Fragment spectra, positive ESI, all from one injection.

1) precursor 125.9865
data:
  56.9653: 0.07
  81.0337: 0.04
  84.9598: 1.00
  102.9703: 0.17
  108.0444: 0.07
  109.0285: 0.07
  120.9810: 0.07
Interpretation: Probably not a sample metabolite as such: calcium adduct ion, CaC3H4NO2+. Observed at 1.6 min.

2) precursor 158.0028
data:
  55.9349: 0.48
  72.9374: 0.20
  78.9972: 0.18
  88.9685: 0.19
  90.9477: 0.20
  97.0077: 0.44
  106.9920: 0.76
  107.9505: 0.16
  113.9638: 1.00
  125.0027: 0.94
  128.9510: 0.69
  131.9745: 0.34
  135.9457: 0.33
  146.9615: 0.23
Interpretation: Reads as inorganic or metal-containing ion. Observed at 1.3 min.

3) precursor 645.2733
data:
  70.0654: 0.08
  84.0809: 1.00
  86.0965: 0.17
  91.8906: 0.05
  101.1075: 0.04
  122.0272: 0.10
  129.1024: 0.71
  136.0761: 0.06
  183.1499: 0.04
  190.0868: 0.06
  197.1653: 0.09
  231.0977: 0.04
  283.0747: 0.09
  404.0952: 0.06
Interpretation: Best ion formula, uncertain: C27H45N6O8S2+. Observed at 1.6 min.
Chance of each structure for C27H44N6O8S2 [M+H]+: CCC(C)C(NC(=O)C(N)CCCCN)C(=O)NC(Cc1ccc(O)cc1)C(=O)NC(CSSCC(N)C(=O)O)C(=O)O (in silico) 7% | CC(C)CC(NC(=O)C(N)CCCCN)C(=O)NC(Cc1ccc(O)cc1)C(=O)NC(CSSCC(N)C(=O)O)C(=O)O (in silico) 4% | something else 89%
Assigned peaks: 404.0952 = C15H22N3O6S2+ | 197.1653 = C11H21N2O+ | 190.0868 = C11H12NO2+ | 183.1499 = C10H19N2O+ | 136.0761 = C8H10NO+ | 129.1024 = C6H13N2O+ | 122.0272 = C3H8NO2S+ | 101.1075 = C5H13N2+ | 86.0965 = C5H12N+ | 84.0809 = C5H10N+ | 70.0654 = C4H8N+

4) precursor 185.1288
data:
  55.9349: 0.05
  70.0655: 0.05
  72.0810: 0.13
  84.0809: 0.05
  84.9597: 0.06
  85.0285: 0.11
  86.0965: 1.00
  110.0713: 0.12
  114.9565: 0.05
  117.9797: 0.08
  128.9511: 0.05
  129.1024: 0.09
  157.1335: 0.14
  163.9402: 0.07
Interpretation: C9H17N2O2+; most likely C9H16N2O2 as [M+H]+. No structure assigned. Observed at 1.4 min.
Assigned peaks: 157.1335 = C8H17N2O+ loss of CO | 129.1024 = C6H13N2O+ loss of C3H4O | 86.0965 = C5H12N+ loss of C4H5NO2 | 85.0285 = C4H5O2+ | 84.0809 = C5H10N+ | 72.0810 = C4H10N+ | 70.0655 = C4H8N+

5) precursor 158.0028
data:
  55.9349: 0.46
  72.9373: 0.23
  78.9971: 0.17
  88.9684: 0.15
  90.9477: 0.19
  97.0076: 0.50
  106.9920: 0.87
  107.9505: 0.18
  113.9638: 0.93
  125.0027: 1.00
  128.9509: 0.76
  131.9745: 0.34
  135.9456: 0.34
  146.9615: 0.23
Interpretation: Reads as inorganic or metal-containing ion. A better scan would help confirm this. Observed at 1.7 min.

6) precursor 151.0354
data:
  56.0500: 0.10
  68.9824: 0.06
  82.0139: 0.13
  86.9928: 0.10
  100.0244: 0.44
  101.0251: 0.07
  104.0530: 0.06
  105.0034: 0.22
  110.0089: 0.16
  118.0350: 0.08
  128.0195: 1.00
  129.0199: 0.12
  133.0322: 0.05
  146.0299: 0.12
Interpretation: Probably not a sample metabolite as such: magnesium adduct ion, MgC5H7N2O2+. Observed at 1.5 min.

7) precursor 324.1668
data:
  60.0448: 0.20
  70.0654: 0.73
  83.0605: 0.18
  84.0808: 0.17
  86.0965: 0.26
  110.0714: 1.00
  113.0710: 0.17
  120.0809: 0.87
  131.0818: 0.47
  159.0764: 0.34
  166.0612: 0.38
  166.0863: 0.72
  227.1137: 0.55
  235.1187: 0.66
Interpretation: C14H22N5O4+; most likely C14H21N5O4 as [M+H]+. No structure assigned. Observed at 1.3 min.
Chance of each structure for C14H21N5O4 [M+H]+: CC(NC(=O)C(Cc1cnc[nH]1)NC(=O)C1CCCN1)C(=O)O 6% | CC(NC(=O)C1CCCN1C(=O)C(N)Cc1cnc[nH]1)C(=O)O 5% | something else 89%
Assigned peaks: 235.1187 = C11H15N4O2+ loss of C3H7NO2 | 227.1137 = C9H15N4O3+ loss of C5H7NO | 166.0863 = C9H12NO2+ | 166.0612 = C7H8N3O2+ | 159.0764 = C6H11N2O3+ | 131.0818 = C5H11N2O2+ | 120.0809 = C8H10N+ | 113.0710 = C5H9N2O+ | 110.0714 = C5H8N3+ | 86.0965 = C5H12N+ | 84.0808 = C5H10N+ | 83.0605 = C4H7N2+ | 70.0654 = C4H8N+ | 60.0448 = C2H6NO+

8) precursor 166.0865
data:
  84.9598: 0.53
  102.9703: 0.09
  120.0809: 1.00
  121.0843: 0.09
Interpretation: [M+H]+ of C9H11NO2; best candidate, uncertain: Phenylalanine, NC(Cc1ccccc1)C(=O)O. Observed at 1.6 min.
Chance of each structure for C9H11NO2 [M+H]+: Phenylalanine, NC(Cc1ccccc1)C(=O)O 50% | something else 50%
Assigned peaks: 120.0809 = C8H10N+ loss of CH2O2

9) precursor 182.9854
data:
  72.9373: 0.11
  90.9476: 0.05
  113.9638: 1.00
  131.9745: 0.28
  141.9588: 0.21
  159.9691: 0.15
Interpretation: Reads as inorganic or metal-containing ion. Observed at 1.5 min.

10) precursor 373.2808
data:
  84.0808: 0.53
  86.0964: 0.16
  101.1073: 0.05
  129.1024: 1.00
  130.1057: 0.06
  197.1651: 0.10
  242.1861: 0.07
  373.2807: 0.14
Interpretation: Tentatively Leu-Lys-Leu, CC(C)CC(N)C(=O)NC(CCCCN)C(=O)NC(CC(C)C)C(=O)O or a related isomer (C18H36N4O4, [M+H]+). Class: Polypeptides. Observed at 1.4 min.
Assigned peaks: 373.2807 = precursor | 242.1861 = C12H24N3O2+ | 197.1651 = C11H21N2O+ | 129.1024 = C6H13N2O+ | 101.1073 = C5H13N2+ | 86.0964 = C5H12N+ | 84.0808 = C5H10N+

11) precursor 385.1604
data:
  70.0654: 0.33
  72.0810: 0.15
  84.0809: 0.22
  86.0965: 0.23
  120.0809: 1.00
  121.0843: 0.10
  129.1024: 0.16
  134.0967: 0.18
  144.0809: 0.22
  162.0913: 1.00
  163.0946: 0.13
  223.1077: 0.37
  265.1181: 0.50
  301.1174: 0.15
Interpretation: C17H25N2O8+; most likely C17H24N2O8 as [M+H]+. No structure assigned. Observed at 1.7 min.
Assigned peaks: 301.1174 = C16H17N2O4+ loss of CH8O4 | 265.1181 = C13H17N2O4+ | 223.1077 = C11H15N2O3+ | 162.0913 = C10H12NO+ | 144.0809 = C10H10N+ | 134.0967 = C9H12N+ | 129.1024 = C6H13N2O+ | 120.0809 = C8H10N+ | 86.0965 = C5H12N+ | 84.0809 = C5H10N+ | 72.0810 = C4H10N+ | 70.0654 = C4H8N+

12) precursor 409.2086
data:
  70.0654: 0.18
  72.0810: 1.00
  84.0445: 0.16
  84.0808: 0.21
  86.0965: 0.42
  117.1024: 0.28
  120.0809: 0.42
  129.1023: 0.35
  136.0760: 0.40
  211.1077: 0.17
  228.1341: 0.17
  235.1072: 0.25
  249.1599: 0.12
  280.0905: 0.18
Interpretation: Tentatively Val-Gln-Tyr, CC(C)C(N)C(=O)NC(CCC(N)=O)C(=O)NC(Cc1ccc(O)cc1)C(=O)O or a related isomer (C19H28N4O6, [M+H]+). A better scan would help confirm this. Observed at 1.3 min.
Chance of each structure for C19H28N4O6 [M+H]+: Val-Gln-Tyr, CC(C)C(N)C(=O)NC(CCC(N)=O)C(=O)NC(Cc1ccc(O)cc1)C(=O)O 33% | something else 67%
Assigned peaks: 249.1599 = C14H21N2O2+ | 235.1072 = C12H15N2O3+ | 228.1341 = C10H18N3O3+ | 211.1077 = C10H15N2O3+ | 136.0760 = C8H10NO+ | 129.1023 = C6H13N2O+ | 120.0809 = C8H10N+ | 117.1024 = C5H13N2O+ | 86.0965 = C5H12N+ | 84.0808 = C5H10N+ | 84.0445 = C4H6NO+ | 72.0810 = C4H10N+ | 70.0654 = C4H8N+

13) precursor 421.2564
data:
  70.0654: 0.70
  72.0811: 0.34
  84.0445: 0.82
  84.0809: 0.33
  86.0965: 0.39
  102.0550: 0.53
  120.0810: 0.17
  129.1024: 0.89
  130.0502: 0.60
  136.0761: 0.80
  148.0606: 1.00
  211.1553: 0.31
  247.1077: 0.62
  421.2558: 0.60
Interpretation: C20H33N6O4+; most likely C20H32N6O4 as [M+H]+. No structure assigned. Observed at 1.6 min.
Chance of each structure for C20H32N6O4 [M+H]+: Arg-Val-Phe, CC(C)C(NC(=O)C(N)CCCN=C(N)N)C(=O)NC(Cc1ccccc1)C(=O)O 42% | something else 58%
Assigned peaks: 421.2558 = precursor | 247.1077 = C13H15N2O3+ | 211.1553 = C10H19N4O+ | 148.0606 = C5H10NO4+ | 136.0761 = C8H10NO+ | 130.0502 = C5H8NO3+ | 129.1024 = C6H13N2O+ | 120.0810 = C8H10N+ | 102.0550 = C4H8NO2+ | 86.0965 = C5H12N+ | 84.0809 = C5H10N+ | 84.0445 = C4H6NO+ | 72.0811 = C4H10N+ | 70.0654 = C4H8N+

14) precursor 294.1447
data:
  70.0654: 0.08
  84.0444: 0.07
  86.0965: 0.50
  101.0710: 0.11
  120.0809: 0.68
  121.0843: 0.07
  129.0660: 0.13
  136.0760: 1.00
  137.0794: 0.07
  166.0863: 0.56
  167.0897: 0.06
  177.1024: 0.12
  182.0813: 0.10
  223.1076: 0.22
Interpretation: Tentatively Ala-Gly-Phe, CC(N)C(=O)NCC(=O)NC(Cc1ccccc1)C(=O)O or a related isomer (C14H19N3O4, [M+H]+). Observed at 1.5 min.
Chance of each structure for C14H19N3O4 [M+H]+: Ala-Gly-Phe, CC(N)C(=O)NCC(=O)NC(Cc1ccccc1)C(=O)O 36% | something else 64%
Assigned peaks: 223.1076 = C11H15N2O3+ loss of C3H5NO | 182.0813 = C9H12NO3+ | 177.1024 = C10H13N2O+ | 166.0863 = C9H12NO2+ | 136.0760 = C8H10NO+ | 129.0660 = C5H9N2O2+ | 120.0809 = C8H10N+ | 101.0710 = C4H9N2O+ | 86.0965 = C5H12N+ | 84.0444 = C4H6NO+ | 70.0654 = C4H8N+

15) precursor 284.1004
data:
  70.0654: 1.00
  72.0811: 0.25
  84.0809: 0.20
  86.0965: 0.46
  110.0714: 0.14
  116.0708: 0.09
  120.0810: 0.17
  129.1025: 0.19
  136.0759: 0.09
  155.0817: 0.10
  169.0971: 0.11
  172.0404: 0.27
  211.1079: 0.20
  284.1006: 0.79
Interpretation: Best ion formula, uncertain: C10H19KN3O4+. Observed at 1.3 min.
Assigned peaks: 284.1006 = precursor | 211.1079 = C10H15N2O3+ loss of H4KNO | 172.0404 = C8H9KN2+• | 169.0971 = C8H13N2O2+ | 155.0817 = C7H11N2O2+ | 136.0759 = C8H10NO+ | 129.1025 = C6H13N2O+ | 120.0810 = C8H10N+ | 116.0708 = C5H10NO2+ | 110.0714 = C5H8N3+ | 86.0965 = C5H12N+ | 84.0809 = C5H10N+ | 72.0811 = C4H10N+ | 70.0654 = C4H8N+

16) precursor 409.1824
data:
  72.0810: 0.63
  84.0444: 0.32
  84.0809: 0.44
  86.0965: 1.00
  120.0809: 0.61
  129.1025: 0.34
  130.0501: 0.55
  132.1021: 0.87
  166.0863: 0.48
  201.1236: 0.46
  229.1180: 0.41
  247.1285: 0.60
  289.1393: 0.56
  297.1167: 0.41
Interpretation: Fragments with one fitting formula: 132.1021 C6H14NO2+, 130.0501 C5H8NO3+, 129.1025 C6H13N2O+, 120.0809 C8H10N+, 86.0965 C5H12N+, 84.0809 C5H10N+, 84.0444 C4H6NO+, 72.0810 C4H10N+. Possible markers: 120.0809 (phenylalanine immonium), 86.0965 (leucine or isoleucine immonium), 84.0809 (lysine or pipecolate immonium). Tentative formulas, best first: C16H29N2O10+ 0.20. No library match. Observed at 1.4 min.

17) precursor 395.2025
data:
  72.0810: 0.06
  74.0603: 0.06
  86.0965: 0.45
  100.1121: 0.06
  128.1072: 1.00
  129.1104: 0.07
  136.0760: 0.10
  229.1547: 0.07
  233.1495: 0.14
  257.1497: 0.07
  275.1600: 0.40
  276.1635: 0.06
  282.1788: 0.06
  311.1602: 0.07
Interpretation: Best ion formula, uncertain: C16H31N2O9+. Observed at 1.4 min.
Assigned peaks: 311.1602 = C15H23N2O5+ loss of CH8O4 | 275.1600 = C12H23N2O5+ | 257.1497 = C12H21N2O4+ | 233.1495 = C10H21N2O4+ | 229.1547 = C11H21N2O3+ | 136.0760 = C8H10NO+ | 128.1072 = C7H14NO+ | 100.1121 = C6H14N+ | 86.0965 = C5H12N+ | 74.0603 = C3H8NO+ | 72.0810 = C4H10N+

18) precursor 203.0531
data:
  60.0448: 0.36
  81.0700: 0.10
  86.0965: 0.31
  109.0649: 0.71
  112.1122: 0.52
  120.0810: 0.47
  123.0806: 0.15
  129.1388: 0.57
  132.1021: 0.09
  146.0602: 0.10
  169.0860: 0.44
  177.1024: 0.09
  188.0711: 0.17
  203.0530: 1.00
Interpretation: Fragments with one fitting formula: 60.0448 C2H6NO+. No confident formula. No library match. Observed at 1.6 min.

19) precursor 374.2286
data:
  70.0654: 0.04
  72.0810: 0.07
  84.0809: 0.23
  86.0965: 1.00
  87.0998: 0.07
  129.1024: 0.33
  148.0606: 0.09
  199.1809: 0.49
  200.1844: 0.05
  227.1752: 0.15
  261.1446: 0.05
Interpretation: Tentatively Ile-Ile-Glu, CCC(C)C(N)C(=O)NC(C(=O)NC(CCC(=O)O)C(=O)O)C(C)CC or a related isomer (C17H31N3O6, [M+H]+). Observed at 1.6 min.
Chance of each structure for C17H31N3O6 [M+H]+: Ile-Ile-Glu, CCC(C)C(N)C(=O)NC(C(=O)NC(CCC(=O)O)C(=O)O)C(C)CC 16% | Leu-Leu-Glu, CC(C)CC(N)C(=O)NC(CC(C)C)C(=O)NC(CCC(=O)O)C(=O)O 10% | Ile-Leu-Glu, CCC(C)C(N)C(=O)NC(CC(C)C)C(=O)NC(CCC(=O)O)C(=O)O 7% | Leu-Ile-Glu, CCC(C)C(NC(=O)C(N)CC(C)C)C(=O)NC(CCC(=O)O)C(=O)O 5% | something else 62%
Assigned peaks: 261.1446 = C11H21N2O5+ | 227.1752 = C12H23N2O2+ | 199.1809 = C11H23N2O+ | 148.0606 = C5H10NO4+ | 129.1024 = C6H13N2O+ | 86.0965 = C5H12N+ | 84.0809 = C5H10N+ | 72.0810 = C4H10N+ | 70.0654 = C4H8N+

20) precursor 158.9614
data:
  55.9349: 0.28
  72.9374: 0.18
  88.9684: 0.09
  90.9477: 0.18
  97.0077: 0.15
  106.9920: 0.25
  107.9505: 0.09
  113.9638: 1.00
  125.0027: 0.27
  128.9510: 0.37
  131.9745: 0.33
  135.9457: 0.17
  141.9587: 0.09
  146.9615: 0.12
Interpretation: Reads as inorganic or metal-containing ion. Observed at 1.6 min.

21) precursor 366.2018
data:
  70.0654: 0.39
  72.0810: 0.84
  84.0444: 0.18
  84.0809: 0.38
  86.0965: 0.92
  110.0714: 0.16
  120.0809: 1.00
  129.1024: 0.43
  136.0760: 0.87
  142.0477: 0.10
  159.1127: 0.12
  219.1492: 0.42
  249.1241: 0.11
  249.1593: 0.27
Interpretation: Tentatively Val-Phe-Thr, CC(C)C(N)C(=O)NC(Cc1ccccc1)C(=O)NC(C(=O)O)C(C)O or a related isomer (C18H27N3O5, [M+H]+). A better scan would help confirm this. Observed at 1.7 min.
Chance of each structure for C18H27N3O5 [M+H]+: Val-Phe-Thr, CC(C)C(N)C(=O)NC(Cc1ccccc1)C(=O)NC(C(=O)O)C(C)O 55% | something else 45%
Assigned peaks: 249.1593 = C14H21N2O2+ | 249.1241 = C13H17N2O3+ | 219.1492 = C13H19N2O+ | 159.1127 = C7H15N2O2+ | 136.0760 = C8H10NO+ | 129.1024 = C6H13N2O+ | 120.0809 = C8H10N+ | 110.0714 = C5H8N3+ | 86.0965 = C5H12N+ | 84.0809 = C5H10N+ | 84.0444 = C4H6NO+ | 72.0810 = C4H10N+ | 70.0654 = C4H8N+

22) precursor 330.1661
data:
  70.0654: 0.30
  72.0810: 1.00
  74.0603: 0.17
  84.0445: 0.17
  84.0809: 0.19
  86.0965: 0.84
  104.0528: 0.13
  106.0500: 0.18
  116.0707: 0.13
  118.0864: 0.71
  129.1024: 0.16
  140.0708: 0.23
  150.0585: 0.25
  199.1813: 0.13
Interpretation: Best ion formula, uncertain: C14H24N3O6+. Observed at 1.3 min.
Assigned peaks: 199.1813 = C11H23N2O+ | 140.0708 = C7H10NO2+ | 129.1024 = C6H13N2O+ | 118.0864 = C5H12NO2+ | 116.0707 = C5H10NO2+ | 106.0500 = C3H8NO3+ | 86.0965 = C5H12N+ | 84.0809 = C5H10N+ | 84.0445 = C4H6NO+ | 74.0603 = C3H8NO+ | 72.0810 = C4H10N+ | 70.0654 = C4H8N+

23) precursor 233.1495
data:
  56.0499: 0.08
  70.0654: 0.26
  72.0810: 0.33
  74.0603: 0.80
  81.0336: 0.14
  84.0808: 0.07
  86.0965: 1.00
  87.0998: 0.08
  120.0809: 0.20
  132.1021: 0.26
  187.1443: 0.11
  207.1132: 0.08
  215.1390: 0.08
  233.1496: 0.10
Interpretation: C10H21N2O4+; most likely C10H20N2O4 as [M+H]+. No structure assigned. Class: Carboxylic acids and derivatives. Observed at 1.3 min.
Chance of each structure for C10H20N2O4 [M+H]+: Threonylleucine, CC(C)CC(NC(=O)C(N)C(C)O)C(=O)O 7% | Thr-Ile, CCC(C)C(NC(=O)C(N)C(C)O)C(=O)O 6% | something else 87%
Assigned peaks: 233.1496 = precursor | 215.1390 = C10H19N2O3+ loss of H2O | 187.1443 = C9H19N2O2+ loss of CH2O2 | 132.1021 = C6H14NO2+ | 120.0809 = C8H10N+ | 86.0965 = C5H12N+ | 84.0808 = C5H10N+ | 81.0336 = C5H5O+ | 74.0603 = C3H8NO+ | 72.0810 = C4H10N+ | 70.0654 = C4H8N+ | 56.0499 = C3H6N+

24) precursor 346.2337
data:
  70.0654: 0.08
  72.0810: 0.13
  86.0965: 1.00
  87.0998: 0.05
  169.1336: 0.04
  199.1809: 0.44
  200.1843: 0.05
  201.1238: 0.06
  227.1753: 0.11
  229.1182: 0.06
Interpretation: Tentatively Leu-Leu-Thr, CC(C)CC(N)C(=O)NC(CC(C)C)C(=O)NC(C(=O)O)C(C)O or a related isomer (C16H31N3O5, [M+H]+). Observed at 1.3 min.
Assigned peaks: 229.1182 = C10H17N2O4+ | 227.1753 = C12H23N2O2+ | 201.1238 = C9H17N2O3+ | 199.1809 = C11H23N2O+ | 169.1336 = C9H17N2O+ | 86.0965 = C5H12N+ | 72.0810 = C4H10N+ | 70.0654 = C4H8N+

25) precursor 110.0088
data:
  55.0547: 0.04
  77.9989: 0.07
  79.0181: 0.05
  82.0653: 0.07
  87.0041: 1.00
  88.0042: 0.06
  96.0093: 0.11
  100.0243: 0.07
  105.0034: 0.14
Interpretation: Probably not a sample metabolite as such: magnesium adduct ion, MgC3H4NO2+. Observed at 1.7 min.

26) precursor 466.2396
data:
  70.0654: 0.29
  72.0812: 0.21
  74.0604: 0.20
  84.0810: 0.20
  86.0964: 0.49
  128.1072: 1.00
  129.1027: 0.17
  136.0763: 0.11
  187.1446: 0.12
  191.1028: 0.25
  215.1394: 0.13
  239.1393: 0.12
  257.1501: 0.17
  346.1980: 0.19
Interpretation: Best ion formula, uncertain: C19H36N3O10+. Another ion of the same compound would help confirm this. Observed at 1.6 min.
Assigned peaks: 346.1980 = C15H28N3O6+ | 257.1501 = C12H21N2O4+ | 239.1393 = C12H19N2O3+ | 215.1394 = C10H19N2O3+ | 191.1028 = C7H15N2O4+ | 187.1446 = C9H19N2O2+ | 136.0763 = C8H10NO+ | 129.1027 = C6H13N2O+ | 128.1072 = C7H14NO+ | 86.0964 = C5H12N+ | 84.0810 = C5H10N+ | 74.0604 = C3H8NO+ | 72.0812 = C4H10N+ | 70.0654 = C4H8N+

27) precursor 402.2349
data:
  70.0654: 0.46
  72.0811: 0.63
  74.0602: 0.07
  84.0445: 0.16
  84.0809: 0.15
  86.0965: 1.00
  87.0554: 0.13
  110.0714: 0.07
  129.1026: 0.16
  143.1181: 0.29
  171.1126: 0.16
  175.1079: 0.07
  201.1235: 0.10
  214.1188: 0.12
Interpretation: C17H32N5O6+; most likely C17H31N5O6 as [M+H]+. No structure assigned. A better scan would help confirm this. Observed at 1.5 min.
Assigned peaks: 214.1188 = C9H16N3O3+ | 201.1235 = C9H17N2O3+ | 175.1079 = C7H15N2O3+ | 171.1126 = C8H15N2O2+ | 143.1181 = C7H15N2O+ | 129.1026 = C6H13N2O+ | 110.0714 = C5H8N3+ | 87.0554 = C3H7N2O+ | 86.0965 = C5H12N+ | 84.0809 = C5H10N+ | 84.0445 = C4H6NO+ | 74.0602 = C3H8NO+ | 72.0811 = C4H10N+ | 70.0654 = C4H8N+

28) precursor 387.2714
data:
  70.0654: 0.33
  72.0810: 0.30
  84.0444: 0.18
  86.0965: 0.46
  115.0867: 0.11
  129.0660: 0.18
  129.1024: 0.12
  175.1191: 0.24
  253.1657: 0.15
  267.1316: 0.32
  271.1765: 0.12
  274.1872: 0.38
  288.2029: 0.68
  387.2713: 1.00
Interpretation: C17H35N6O4+; most likely C17H34N6O4 as [M+H]+. No structure assigned. Class: Polypeptides. Observed at 1.3 min.
Chance of each structure for C17H34N6O4 [M+H]+: Val-Arg-Ile, CCC(C)C(NC(=O)C(CCCN=C(N)N)NC(=O)C(N)C(C)C)C(=O)O 10% | Val-Arg-Leu, CC(C)CC(NC(=O)C(CCCN=C(N)N)NC(=O)C(N)C(C)C)C(=O)O 9% | something else 81%
Assigned peaks: 387.2713 = precursor | 288.2029 = C12H26N5O3+ loss of C5H9NO | 274.1872 = C11H24N5O3+ | 271.1765 = C12H23N4O3+ | 253.1657 = C12H21N4O2+ | 175.1191 = C6H15N4O2+ | 129.1024 = C6H13N2O+ | 129.0660 = C5H9N2O2+ | 115.0867 = C5H11N2O+ | 86.0965 = C5H12N+ | 84.0444 = C4H6NO+ | 72.0810 = C4H10N+ | 70.0654 = C4H8N+

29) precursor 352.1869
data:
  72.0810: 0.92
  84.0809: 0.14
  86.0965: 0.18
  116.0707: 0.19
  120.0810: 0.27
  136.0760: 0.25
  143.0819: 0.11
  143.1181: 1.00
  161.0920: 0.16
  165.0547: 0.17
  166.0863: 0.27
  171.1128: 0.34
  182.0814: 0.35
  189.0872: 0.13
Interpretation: Tentatively Ala-Val-Tyr, CC(N)C(=O)NC(C(=O)NC(Cc1ccc(O)cc1)C(=O)O)C(C)C or a related isomer (C17H25N3O5, [M+H]+). Class: Polypeptides. Observed at 1.3 min.
Chance of each structure for C17H25N3O5 [M+H]+: Ala-Val-Tyr, CC(N)C(=O)NC(C(=O)NC(Cc1ccc(O)cc1)C(=O)O)C(C)C 50% | Val-Ala-Tyr, CC(NC(=O)C(N)C(C)C)C(=O)NC(Cc1ccc(O)cc1)C(=O)O 10% | Gly-Leu-Tyr, CC(C)CC(NC(=O)CN)C(=O)NC(Cc1ccc(O)cc1)C(=O)O 8% | something else 32%
Assigned peaks: 189.0872 = C7H13N2O4+ | 182.0814 = C9H12NO3+ | 171.1128 = C8H15N2O2+ | 166.0863 = C9H12NO2+ | 165.0547 = C9H9O3+ | 161.0920 = C6H13N2O3+ | 143.1181 = C7H15N2O+ | 143.0819 = C6H11N2O2+ | 136.0760 = C8H10NO+ | 120.0810 = C8H10N+ | 116.0707 = C5H10NO2+ | 86.0965 = C5H12N+ | 84.0809 = C5H10N+ | 72.0810 = C4H10N+

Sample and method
The study covers: Bacteroides vulgatus ATCC 8482, Bacteroides uniformis, Bacteroides salanitronis DSM 18170, Bacteroides massiliensis
MS platform: Q Exactive
Preparation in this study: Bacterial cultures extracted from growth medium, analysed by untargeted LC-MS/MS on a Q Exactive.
Treatment: bile acids added
Time: 0 h
Strain: G000219275 | Acinetobacter lwoffii AO35
Material: bacterial culture
Title: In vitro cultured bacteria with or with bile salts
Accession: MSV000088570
